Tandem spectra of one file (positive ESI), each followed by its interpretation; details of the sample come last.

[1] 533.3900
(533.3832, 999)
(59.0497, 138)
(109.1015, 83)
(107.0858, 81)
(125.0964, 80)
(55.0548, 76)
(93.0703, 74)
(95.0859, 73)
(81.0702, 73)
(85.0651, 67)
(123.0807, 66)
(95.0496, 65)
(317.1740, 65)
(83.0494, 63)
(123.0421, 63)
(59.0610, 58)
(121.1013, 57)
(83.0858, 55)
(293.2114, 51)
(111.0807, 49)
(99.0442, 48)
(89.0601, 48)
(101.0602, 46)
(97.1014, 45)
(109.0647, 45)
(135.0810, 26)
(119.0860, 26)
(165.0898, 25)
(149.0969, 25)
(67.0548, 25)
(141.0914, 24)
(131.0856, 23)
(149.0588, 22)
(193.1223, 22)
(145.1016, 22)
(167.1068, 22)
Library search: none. Formula: undetermined. By mass alone: 145.1016 C11H13+, 131.0856 C10H11+, 121.1013 C9H13+, 119.0860 C9H11+, 109.1015 C8H13+, 107.0858 C8H11+, 97.1014 C7H13+, 95.0859 C7H11+, 93.0703 C7H9+, 89.0601 C4H9O2+, 83.0858 C6H11+, 81.0702 C6H9+, 67.0548 C5H7+, 59.0610 C2H7N2+, 59.0497 C3H7O+, 55.0548 C4H7+. Commonly read as 89.0601 (polyethylene glycol unit), though other structures fit. Observed at 218 s.

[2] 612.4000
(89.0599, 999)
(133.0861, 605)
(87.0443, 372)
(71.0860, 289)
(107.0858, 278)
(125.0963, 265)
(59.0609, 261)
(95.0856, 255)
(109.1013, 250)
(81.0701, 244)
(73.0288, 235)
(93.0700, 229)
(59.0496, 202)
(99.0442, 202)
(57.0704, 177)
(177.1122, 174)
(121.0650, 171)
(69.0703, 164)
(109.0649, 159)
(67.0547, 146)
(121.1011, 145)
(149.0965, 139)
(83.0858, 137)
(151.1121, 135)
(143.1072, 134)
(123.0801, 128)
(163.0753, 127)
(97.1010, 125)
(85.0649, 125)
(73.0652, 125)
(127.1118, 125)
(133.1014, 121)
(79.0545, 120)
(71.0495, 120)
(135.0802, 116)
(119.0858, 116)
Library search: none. Formula: undetermined. By mass alone: 133.1014 C10H13+, 121.1011 C9H13+, 119.0858 C9H11+, 109.1013 C8H13+, 107.0858 C8H11+, 97.1010 C7H13+, 95.0856 C7H11+, 93.0700 C7H9+, 89.0599 C4H9O2+, 87.0443 C4H7O2+, 83.0858 C6H11+, 81.0701 C6H9+, 79.0545 C6H7+, 73.0288 C3H5O2+, 71.0860 C5H11+, 69.0703 C5H9+, 67.0547 C5H7+, 59.0609 C2H7N2+, 59.0496 C3H7O+, 57.0704 C4H9+. Commonly read as 89.0599 (polyethylene glycol unit), though other structures fit. Observed at 248 s.

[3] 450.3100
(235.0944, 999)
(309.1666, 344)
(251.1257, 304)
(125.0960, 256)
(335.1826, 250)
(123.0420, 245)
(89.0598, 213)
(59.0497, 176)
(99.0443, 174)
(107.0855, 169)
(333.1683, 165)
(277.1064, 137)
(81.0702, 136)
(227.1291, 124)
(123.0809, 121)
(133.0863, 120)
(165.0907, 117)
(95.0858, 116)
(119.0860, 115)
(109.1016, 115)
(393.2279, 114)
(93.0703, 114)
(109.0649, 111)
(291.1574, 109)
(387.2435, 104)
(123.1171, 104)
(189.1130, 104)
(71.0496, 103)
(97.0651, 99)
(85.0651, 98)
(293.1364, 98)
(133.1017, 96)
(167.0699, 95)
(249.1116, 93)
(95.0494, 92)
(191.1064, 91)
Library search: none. Formula: undetermined. By mass alone: 133.1017 C10H13+, 123.1171 C9H15+, 119.0860 C9H11+, 109.1016 C8H13+, 107.0855 C8H11+, 95.0858 C7H11+, 93.0703 C7H9+, 89.0598 C4H9O2+, 81.0702 C6H9+, 59.0497 C3H7O+. Commonly read as 89.0598 (polyethylene glycol unit), though other structures fit. Observed at 180 s.

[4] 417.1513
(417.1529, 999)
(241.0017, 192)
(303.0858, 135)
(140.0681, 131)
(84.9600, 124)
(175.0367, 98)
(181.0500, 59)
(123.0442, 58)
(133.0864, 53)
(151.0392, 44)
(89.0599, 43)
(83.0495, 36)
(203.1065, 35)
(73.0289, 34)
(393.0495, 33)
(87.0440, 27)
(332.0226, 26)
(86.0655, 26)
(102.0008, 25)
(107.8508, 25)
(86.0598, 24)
Ion C20H26NaO8+, likely [M+Na]+ of C20H26O8; structure open. This scan alone may not settle the call. Estimated probability 0.70. Observed at 94 s.
Assigned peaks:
- 73.0289: C3H5O2+
- 83.0495: C5H7O+
- 87.0440: C4H7O2+
- 89.0599: C4H9O2+
- 123.0442: C7H7O2+
- 133.0864: C6H13O3+
- 151.0392: C8H7O3+
- 175.0367: C8H8NaO3+
- 181.0500: C9H9O4+
- 203.1065: C13H15O2+
- 417.1529: precursor

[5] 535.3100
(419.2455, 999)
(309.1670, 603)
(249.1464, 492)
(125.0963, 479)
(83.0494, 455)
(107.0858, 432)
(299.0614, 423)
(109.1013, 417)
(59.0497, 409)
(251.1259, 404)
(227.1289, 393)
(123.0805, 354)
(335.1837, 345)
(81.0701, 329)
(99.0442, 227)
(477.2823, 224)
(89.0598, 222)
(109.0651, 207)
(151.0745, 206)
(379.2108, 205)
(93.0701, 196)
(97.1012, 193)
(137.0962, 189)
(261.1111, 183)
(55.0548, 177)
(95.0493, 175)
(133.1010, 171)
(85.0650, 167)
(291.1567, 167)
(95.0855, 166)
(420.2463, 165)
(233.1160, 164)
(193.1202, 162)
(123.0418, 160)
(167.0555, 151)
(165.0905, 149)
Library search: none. Formula: undetermined. By mass alone: 133.1010 C10H13+, 109.1013 C8H13+, 107.0858 C8H11+, 97.1012 C7H13+, 95.0855 C7H11+, 93.0701 C7H9+, 89.0598 C4H9O2+, 81.0701 C6H9+, 59.0497 C3H7O+, 55.0548 C4H7+. Commonly read as 89.0598 (polyethylene glycol unit), though other structures fit. Observed at 181 s.

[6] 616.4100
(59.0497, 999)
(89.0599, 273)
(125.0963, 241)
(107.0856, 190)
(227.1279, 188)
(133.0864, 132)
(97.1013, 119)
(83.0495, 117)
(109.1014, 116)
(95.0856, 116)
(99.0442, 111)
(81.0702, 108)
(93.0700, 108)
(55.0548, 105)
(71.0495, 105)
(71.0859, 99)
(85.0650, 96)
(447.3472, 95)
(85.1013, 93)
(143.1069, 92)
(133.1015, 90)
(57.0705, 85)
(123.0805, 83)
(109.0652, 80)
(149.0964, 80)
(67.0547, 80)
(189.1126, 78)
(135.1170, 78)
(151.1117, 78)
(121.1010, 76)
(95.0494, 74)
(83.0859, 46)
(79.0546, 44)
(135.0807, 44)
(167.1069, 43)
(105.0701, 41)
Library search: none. Formula: undetermined. By mass alone: 135.1170 C10H15+, 133.1015 C10H13+, 121.1010 C9H13+, 109.1014 C8H13+, 107.0856 C8H11+, 97.1013 C7H13+, 95.0856 C7H11+, 93.0700 C7H9+, 89.0599 C4H9O2+, 85.1013 C6H13+, 81.0702 C6H9+, 71.0859 C5H11+, 67.0547 C5H7+, 59.0497 C3H7O+, 57.0705 C4H9+, 55.0548 C4H7+. Commonly read as 89.0599 (polyethylene glycol unit), though other structures fit. Observed at 238 s.

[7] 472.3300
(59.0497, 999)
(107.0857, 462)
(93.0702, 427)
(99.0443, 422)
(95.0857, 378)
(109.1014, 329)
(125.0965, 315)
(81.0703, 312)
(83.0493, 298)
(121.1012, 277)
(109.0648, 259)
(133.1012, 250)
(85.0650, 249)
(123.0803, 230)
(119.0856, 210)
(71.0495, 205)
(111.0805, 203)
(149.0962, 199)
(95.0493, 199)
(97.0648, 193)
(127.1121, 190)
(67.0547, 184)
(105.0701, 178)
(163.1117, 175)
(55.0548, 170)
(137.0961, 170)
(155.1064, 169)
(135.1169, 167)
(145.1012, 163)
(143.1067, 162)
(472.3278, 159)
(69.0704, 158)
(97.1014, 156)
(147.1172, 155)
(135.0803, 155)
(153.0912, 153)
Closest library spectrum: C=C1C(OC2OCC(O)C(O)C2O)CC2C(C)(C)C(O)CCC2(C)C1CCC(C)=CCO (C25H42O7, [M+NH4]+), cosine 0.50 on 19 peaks; too weak to name it. Candidate ion formulas, none certain: C25H46NO7+ (100% of fragment height). By mass alone: 147.1172 C11H15+, 145.1012 C11H13+, 135.1169 C10H15+, 133.1012 C10H13+, 121.1012 C9H13+, 119.0856 C9H11+, 109.1014 C8H13+, 107.0857 C8H11+, 105.0701 C8H9+, 97.1014 C7H13+, 95.0857 C7H11+, 93.0702 C7H9+, 81.0703 C6H9+, 69.0704 C5H9+, 67.0547 C5H7+, 59.0497 C3H7O+, 55.0548 C4H7+. Observed at 206 s.

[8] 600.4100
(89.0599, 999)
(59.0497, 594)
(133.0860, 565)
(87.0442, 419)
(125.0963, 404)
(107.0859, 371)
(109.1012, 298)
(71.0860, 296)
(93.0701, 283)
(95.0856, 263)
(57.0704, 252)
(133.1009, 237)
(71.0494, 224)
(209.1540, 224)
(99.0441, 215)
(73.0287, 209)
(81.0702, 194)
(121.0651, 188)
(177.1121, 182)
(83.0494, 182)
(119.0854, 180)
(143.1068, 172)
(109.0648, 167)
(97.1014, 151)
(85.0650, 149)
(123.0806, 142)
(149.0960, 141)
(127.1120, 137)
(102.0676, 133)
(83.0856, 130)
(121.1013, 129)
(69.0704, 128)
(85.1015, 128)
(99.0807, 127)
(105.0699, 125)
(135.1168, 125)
Best ion formula, uncertain: C30H59NNaO9+. This ion alone may not settle the call. Estimated probability 0.87. Observed at 247 s.
Assigned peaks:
- 57.0704: C4H9+
- 59.0497: C3H7O+
- 69.0704: C5H9+
- 71.0494: C4H7O+
- 71.0860: C5H11+
- 73.0287: C3H5O2+
- 81.0702: C6H9+
- 83.0494: C5H7O+
- 83.0856: C6H11+
- 85.0650: C5H9O+
- 85.1015: C6H13+
- 87.0442: C4H7O2+
- 89.0599: C4H9O2+
- 93.0701: C7H9+
- 95.0856: C7H11+
- 97.1014: C7H13+
- 99.0441: C5H7O2+
- 99.0807: C6H11O+
- 105.0699: C8H9+
- 107.0859: C8H11+
- 109.0648: C7H9O+
- 109.1012: C8H13+
- 119.0854: C9H11+
- 121.0651: C8H9O+
- 121.1013: C9H13+
- 123.0806: C8H11O+
- 125.0963: C8H13O+
- 127.1120: C8H15O+
- 133.0860: C6H13O3+
- 133.1009: C10H13+
- 135.1168: C10H15+
- 143.1068: C8H15O2+
- 149.0960: C10H13O+
- 177.1121: C8H17O4+
- 209.1540: C13H21O2+

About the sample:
Organism: Homo sapiens
Acquired on: Q Exactive
Time: day 7
Method: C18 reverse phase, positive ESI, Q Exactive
Extract: ethanol-water (9:1)
Material: arm skin swab
Tags: SEED, untargeted metabolomics, fecal
